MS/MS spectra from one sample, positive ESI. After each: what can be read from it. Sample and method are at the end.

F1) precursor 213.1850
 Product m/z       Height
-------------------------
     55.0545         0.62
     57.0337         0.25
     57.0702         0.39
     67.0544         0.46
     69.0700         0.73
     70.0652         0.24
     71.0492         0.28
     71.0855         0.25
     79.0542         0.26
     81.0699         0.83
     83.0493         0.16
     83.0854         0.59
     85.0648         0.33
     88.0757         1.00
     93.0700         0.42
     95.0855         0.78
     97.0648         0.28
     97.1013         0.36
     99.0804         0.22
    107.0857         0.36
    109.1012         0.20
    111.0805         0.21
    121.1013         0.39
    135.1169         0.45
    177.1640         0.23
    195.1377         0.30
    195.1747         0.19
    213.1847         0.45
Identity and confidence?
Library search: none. No confident formula. Mass differences fit H2O to 195.1747, 2 H2O to 177.1640. By mass alone: 111.0805 C7H11O+, 109.1012 C8H13+, 99.0804 C6H11O+, 97.1013 C7H13+, 97.0648 C6H9O+, 95.0855 C7H11+, 85.0648 C5H9O+, 83.0854 C6H11+, 83.0493 C5H7O+, 81.0699 C6H9+, 71.0855 C5H11+, 71.0492 C4H7O+, 69.0700 C5H9+, 67.0544 C5H7+, 57.0702 C4H9+, 57.0337 C3H5O+, 55.0545 C4H7+. Eluted at 1.2 min.

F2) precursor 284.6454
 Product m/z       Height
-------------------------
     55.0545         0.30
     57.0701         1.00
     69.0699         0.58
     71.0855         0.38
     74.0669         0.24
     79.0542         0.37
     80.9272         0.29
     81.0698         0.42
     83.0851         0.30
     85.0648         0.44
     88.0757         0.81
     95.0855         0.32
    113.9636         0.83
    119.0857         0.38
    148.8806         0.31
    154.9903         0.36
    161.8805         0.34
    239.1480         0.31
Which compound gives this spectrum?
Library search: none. No confident formula. By mass alone: 83.0851 C6H11+, 81.0698 C6H9+, 79.0542 C6H7+, 71.0855 C5H11+, 69.0699 C5H9+, 57.0701 C4H9+, 55.0545 C4H7+. Eluted at 5.8 min.

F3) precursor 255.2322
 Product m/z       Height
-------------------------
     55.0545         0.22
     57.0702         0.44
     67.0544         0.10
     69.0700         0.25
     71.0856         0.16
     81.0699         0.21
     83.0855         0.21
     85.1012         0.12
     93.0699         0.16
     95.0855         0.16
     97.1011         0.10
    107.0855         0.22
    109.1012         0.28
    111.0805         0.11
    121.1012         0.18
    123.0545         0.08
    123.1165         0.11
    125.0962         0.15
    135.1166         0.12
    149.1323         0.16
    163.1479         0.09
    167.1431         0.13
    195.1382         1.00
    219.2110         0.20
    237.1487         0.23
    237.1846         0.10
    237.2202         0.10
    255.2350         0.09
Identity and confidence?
Composition C16H31O2+; not identified further. Likely class: Fatty Acyls. (p = 1.00). Eluted at 6.0 min.
Peak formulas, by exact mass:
  m/z 237.2202 C16H29O+ loss of H2O
  m/z 219.2110 C16H27+ loss of 2 H2O
  m/z 167.1431 C11H19O+ loss of C5H12O
  m/z 135.1166 C10H15+ loss of C6H16O2
  m/z 125.0962 C8H13O+ loss of C8H18O
  m/z 123.1165 C9H15+ loss of C7H16O2
  m/z 121.1012 C9H13+ loss of C7H18O2
  m/z 111.0805 C7H11O+ loss of C9H20O
  m/z 109.1012 C8H13+ loss of C8H18O2
  m/z 107.0855 C8H11+ loss of C8H20O2
  m/z 97.1011 C7H13+ loss of C9H18O2
  m/z 95.0855 C7H11+ loss of C9H20O2
  m/z 93.0699 C7H9+ loss of C9H22O2
  m/z 85.1012 C6H13+ loss of C10H18O2
  m/z 83.0855 C6H11+ loss of C10H20O2
  m/z 81.0699 C6H9+ loss of C10H22O2
  m/z 71.0856 C5H11+ loss of C11H20O2
  m/z 69.0700 C5H9+ loss of C11H22O2
  m/z 67.0544 C5H7+ loss of C11H24O2
  m/z 57.0702 C4H9+ loss of C12H22O2
  m/z 55.0545 C4H7+

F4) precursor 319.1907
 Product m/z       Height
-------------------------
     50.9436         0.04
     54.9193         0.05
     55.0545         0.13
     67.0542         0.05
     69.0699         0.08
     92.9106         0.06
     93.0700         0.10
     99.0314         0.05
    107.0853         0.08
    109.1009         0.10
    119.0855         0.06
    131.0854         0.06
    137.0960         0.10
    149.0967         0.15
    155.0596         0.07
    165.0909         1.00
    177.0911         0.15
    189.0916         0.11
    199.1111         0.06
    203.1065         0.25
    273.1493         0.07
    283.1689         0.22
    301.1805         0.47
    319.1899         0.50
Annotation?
Ion C19H27O4+, likely [M+H]+ of C19H26O4; structure open. (p = 0.88). Eluted at 6.1 min.
Possible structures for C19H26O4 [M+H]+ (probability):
  Cc1c(C)c2c(c(C)c1O)C=CC(C)(CCCC(C)C(=O)O)O2 (in silico): 11%
  none of these: 89%
Peak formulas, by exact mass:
  m/z 319.1899 precursor
  m/z 283.1689 C19H23O2+ loss of 2 H2O
  m/z 203.1065 C13H15O2+ loss of C6H12O2
  m/z 199.1111 C14H15O+ loss of C5H12O3
  m/z 177.0911 C11H13O2+ loss of C8H14O2
  m/z 165.0909 C10H13O2+ loss of C9H14O2
  m/z 149.0967 C10H13O+ loss of C9H14O3
  m/z 137.0960 C9H13O+ loss of C10H14O3
  m/z 131.0854 C10H11+ loss of C9H16O4
  m/z 119.0855 C9H11+
  m/z 109.1009 C8H13+
  m/z 107.0853 C8H11+
  m/z 93.0700 C7H9+
  m/z 69.0699 C5H9+
  m/z 67.0542 C5H7+
  m/z 55.0545 C4H7+

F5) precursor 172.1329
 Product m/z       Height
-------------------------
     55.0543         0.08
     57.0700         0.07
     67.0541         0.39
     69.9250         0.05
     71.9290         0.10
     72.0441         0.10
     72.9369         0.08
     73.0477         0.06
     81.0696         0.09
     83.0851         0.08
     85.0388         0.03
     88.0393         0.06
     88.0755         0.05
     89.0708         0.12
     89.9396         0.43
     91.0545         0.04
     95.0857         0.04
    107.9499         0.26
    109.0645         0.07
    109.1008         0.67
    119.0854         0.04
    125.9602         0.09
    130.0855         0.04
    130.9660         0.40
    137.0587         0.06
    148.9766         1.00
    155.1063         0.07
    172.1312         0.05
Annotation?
Composition C9H18NO2+; not identified further. Some main peaks are unassigned, so the spectrum may be mixed. Eluted at 4.7 min.

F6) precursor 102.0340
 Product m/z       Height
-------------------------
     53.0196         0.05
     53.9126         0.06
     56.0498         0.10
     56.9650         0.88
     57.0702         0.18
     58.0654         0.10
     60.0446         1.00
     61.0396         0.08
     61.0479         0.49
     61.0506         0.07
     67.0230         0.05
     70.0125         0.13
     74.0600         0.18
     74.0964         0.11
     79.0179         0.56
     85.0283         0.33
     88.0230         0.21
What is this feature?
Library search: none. No confident formula. Eluted at 5.9 min.

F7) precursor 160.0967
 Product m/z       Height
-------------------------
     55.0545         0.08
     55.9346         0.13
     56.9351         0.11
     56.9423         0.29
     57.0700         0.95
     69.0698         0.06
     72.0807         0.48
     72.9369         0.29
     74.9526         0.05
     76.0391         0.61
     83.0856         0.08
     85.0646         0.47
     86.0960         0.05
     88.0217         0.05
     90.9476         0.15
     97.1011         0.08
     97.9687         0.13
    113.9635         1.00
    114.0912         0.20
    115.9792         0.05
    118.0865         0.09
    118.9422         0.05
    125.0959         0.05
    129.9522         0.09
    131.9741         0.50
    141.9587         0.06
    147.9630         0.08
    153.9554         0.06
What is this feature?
Ion C7H14NO3+, likely [M+H]+ of C7H13NO3; structure open. Likely class: Carboxylic acids and derivatives. (p = 0.97). Eluted at 3.2 min.
Possible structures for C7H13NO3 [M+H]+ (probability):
  Gly-C5:0, CCCCC(=O)NCC(=O)O: 30%
  Isovalerylglycine, CC(C)CC(=O)NCC(=O)O: 15%
  2-methylbutyrylglycine, CCC(C)C(=O)NCC(=O)O: 5%
  none of these: 50%
Peak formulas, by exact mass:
  m/z 118.0865 C5H12NO2+ loss of C2H2O
  m/z 114.0912 C6H12NO+ loss of CH2O2
  m/z 86.0960 C5H12N+ loss of C2H2O3
  m/z 85.0646 C5H9O+ loss of C2H5NO2
  m/z 83.0856 C6H11+ loss of CH3NO3
  m/z 76.0391 C2H6NO2+ loss of C5H8O
  m/z 72.0807 C4H10N+ loss of C3H4O3
  m/z 69.0698 C5H9+ loss of C2H5NO3
  m/z 57.0700 C4H9+ loss of C3H5NO3
  m/z 55.0545 C4H7+ loss of C3H7NO3

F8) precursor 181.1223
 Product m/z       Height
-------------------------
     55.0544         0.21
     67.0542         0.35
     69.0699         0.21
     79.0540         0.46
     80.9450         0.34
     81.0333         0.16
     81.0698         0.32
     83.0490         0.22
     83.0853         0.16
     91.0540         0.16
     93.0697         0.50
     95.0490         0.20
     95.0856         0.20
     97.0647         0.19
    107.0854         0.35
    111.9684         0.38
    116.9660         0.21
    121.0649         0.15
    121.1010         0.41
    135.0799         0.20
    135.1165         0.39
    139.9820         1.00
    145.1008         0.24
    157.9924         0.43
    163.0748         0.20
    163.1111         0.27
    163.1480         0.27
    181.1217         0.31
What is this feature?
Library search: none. No confident formula. Mass differences fit H2O to 163.1111, 2 H2O to 145.1008, CH2O2 to 135.1165, C2H4O2 to 121.1010. By mass alone: 163.1111 C11H15O+, 135.1165 C10H15+, 135.0799 C9H11O+, 121.1010 C9H13+, 121.0649 C8H9O+, 107.0854 C8H11+, 97.0647 C6H9O+, 95.0856 C7H11+, 95.0490 C6H7O+, 93.0697 C7H9+, 91.0540 C7H7+, 83.0853 C6H11+, 83.0490 C5H7O+, 81.0698 C6H9+, 81.0333 C5H5O+, 79.0540 C6H7+, 69.0699 C5H9+, 67.0542 C5H7+, 55.0544 C4H7+. Eluted at 2.3 min.

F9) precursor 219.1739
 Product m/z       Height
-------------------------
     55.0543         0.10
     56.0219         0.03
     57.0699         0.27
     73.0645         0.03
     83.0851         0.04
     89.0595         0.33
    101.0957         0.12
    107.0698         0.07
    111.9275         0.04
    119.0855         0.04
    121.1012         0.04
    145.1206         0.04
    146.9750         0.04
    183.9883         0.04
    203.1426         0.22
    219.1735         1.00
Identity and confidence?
Tentative composition C15H23O+. (p = 0.77). Eluted at 7.1 min.
Peak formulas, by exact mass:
  m/z 219.1735 precursor
  m/z 203.1426 C14H19O+ loss of CH4
  m/z 121.1012 C9H13+ loss of C6H10O
  m/z 119.0855 C9H11+ loss of C6H12O
  m/z 101.0957 C6H13O+ loss of C9H10
  m/z 83.0851 C6H11+ loss of C9H12O
  m/z 73.0645 C4H9O+ loss of C11H14
  m/z 57.0699 C4H9+ loss of C11H14O
  m/z 55.0543 C4H7+ loss of C11H16O

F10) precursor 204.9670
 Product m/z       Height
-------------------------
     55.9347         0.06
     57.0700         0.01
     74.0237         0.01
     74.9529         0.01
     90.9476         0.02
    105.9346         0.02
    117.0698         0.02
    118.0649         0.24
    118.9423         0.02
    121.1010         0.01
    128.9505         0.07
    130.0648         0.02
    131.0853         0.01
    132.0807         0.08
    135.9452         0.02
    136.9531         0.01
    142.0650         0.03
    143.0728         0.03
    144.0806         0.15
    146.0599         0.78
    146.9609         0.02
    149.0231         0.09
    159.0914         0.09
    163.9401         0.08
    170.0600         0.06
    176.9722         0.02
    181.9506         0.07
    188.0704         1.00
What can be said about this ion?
Likely inorganic or metal-containing ion. This scan alone may not settle the call. (p = 0.77). Eluted at 2.0 min.

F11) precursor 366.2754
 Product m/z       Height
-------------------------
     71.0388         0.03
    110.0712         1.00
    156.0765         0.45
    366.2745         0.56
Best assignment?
Likely C14:0 N-Acyl Histidine, CCCCCCCCCCCCCC(=O)NC(Cc1cnc[nH]1)C(=O)O or a close isomer (C20H35N3O3, [M+H]+). Likely class: Carboxylic acids and derivatives. (p = 0.78). Eluted at 6.4 min.
Possible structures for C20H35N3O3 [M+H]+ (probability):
  C14:0 N-Acyl Histidine, CCCCCCCCCCCCCC(=O)NC(Cc1cnc[nH]1)C(=O)O: 19%
  none of these: 81%
Peak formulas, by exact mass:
  m/z 366.2745 precursor
  m/z 156.0765 C6H10N3O2+
  m/z 110.0712 C5H8N3+

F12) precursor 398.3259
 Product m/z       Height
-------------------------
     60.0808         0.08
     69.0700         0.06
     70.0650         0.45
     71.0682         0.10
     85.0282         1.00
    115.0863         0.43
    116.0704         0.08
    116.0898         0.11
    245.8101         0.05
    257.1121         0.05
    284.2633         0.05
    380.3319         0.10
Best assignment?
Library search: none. No confident formula. By mass alone: 116.0704 C5H10NO2+, 115.0863 C5H11N2O+, 85.0282 C4H5O2+, 70.0650 C4H8N+, 69.0700 C5H9+, 60.0808 C3H10N+. Eluted at 7.0 min.

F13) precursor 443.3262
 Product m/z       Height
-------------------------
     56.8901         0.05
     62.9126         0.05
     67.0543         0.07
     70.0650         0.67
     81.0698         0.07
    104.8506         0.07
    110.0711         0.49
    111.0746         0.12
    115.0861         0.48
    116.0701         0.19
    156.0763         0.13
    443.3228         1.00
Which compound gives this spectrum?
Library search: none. No confident formula. By mass alone: 156.0763 C6H10N3O2+, 116.0701 C5H10NO2+, 115.0861 C5H11N2O+, 110.0711 C5H8N3+, 81.0698 C6H9+, 70.0650 C4H8N+, 67.0543 C5H7+. Eluted at 6.8 min.

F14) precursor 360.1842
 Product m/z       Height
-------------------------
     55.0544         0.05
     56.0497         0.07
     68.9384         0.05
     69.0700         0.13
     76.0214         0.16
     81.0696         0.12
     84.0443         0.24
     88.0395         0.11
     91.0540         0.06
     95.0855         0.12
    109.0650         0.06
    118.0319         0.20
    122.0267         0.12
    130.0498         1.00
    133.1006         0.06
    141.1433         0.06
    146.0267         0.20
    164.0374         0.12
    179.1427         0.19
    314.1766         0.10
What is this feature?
Ion C17H30NO5S+, likely [M+H]+ of C17H29NO5S; structure open. Likely class: Carboxylic acids and derivatives. (p = 0.81). Eluted at 6.2 min.
Possible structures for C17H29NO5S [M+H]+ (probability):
  CCCCCCCC=CC(CC(=O)O)SCC(NC(C)=O)C(=O)O (in silico): 10%
  CCCCCCCCC1OC(=O)CC1SCC(NC(C)=O)C(=O)O (in silico): 3%
  none of these: 87%
Peak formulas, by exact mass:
  m/z 314.1766 C16H28NO3S+ loss of CH2O2
  m/z 179.1427 C12H19O+ loss of C5H11NO4S
  m/z 164.0374 C5H10NO3S+ loss of C12H20O2
  m/z 146.0267 C5H8NO2S+
  m/z 133.1006 C10H13+
  m/z 130.0498 C5H8NO3+
  m/z 122.0267 C3H8NO2S+
  m/z 118.0319 C4H8NOS+
  m/z 109.0650 C7H9O+
  m/z 95.0855 C7H11+
  m/z 91.0540 C7H7+
  m/z 88.0395 C3H6NO2+
  m/z 84.0443 C4H6NO+
  m/z 81.0696 C6H9+
  m/z 76.0214 C2H6NS+
  m/z 69.0700 C5H9+
  m/z 56.0497 C3H6N+
  m/z 55.0544 C4H7+

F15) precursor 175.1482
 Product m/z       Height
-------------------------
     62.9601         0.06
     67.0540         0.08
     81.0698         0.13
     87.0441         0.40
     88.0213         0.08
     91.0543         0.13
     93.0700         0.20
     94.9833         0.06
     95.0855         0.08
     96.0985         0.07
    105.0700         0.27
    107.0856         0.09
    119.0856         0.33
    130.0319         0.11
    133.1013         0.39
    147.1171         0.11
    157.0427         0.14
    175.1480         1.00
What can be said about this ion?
Composition C13H19+; not identified further. Possibly formed in the source. (p = 0.97). Eluted at 5.9 min.
Peak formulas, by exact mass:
  m/z 175.1480 precursor
  m/z 147.1171 C11H15+ loss of C2H4
  m/z 133.1013 C10H13+ loss of C3H6
  m/z 119.0856 C9H11+ loss of C4H8
  m/z 107.0856 C8H11+ loss of C5H8
  m/z 105.0700 C8H9+ loss of C5H10
  m/z 95.0855 C7H11+ loss of C6H8
  m/z 93.0700 C7H9+ loss of C6H10
  m/z 91.0543 C7H7+ loss of C6H12
  m/z 81.0698 C6H9+ loss of C7H10
  m/z 67.0540 C5H7+ loss of C8H12

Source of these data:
Organism: Mus musculus
Instrument: Q Exactive
Study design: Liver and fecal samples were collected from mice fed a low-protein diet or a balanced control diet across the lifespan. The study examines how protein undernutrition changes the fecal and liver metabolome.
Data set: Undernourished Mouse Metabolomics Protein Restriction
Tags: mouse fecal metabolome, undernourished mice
